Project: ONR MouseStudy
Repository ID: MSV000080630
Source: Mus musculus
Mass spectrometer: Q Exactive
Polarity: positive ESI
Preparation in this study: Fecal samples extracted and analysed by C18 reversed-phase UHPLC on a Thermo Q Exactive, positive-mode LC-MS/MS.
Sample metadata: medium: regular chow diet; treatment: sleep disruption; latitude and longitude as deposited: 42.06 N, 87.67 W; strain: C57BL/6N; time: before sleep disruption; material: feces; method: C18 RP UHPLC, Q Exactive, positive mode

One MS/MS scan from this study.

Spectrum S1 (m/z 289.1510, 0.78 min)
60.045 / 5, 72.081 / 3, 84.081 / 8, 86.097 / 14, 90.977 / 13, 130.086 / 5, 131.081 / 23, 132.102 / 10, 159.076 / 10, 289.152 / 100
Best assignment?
Best ion formula, uncertain: C14H22N2NaO3+. This ion alone may not settle the call. Estimated probability 0.80.
Peak formulas, by exact mass: 289.152: C14H22N2NaO3+ (precursor); 159.076: C6H11N2O3+; 132.102: C6H14NO2+; 131.081: C5H11N2O2+; 130.086: C6H12NO2+; 86.097: C5H12N+; 84.081: C5H10N+; 72.081: C4H10N+; 60.045: C2H6NO+
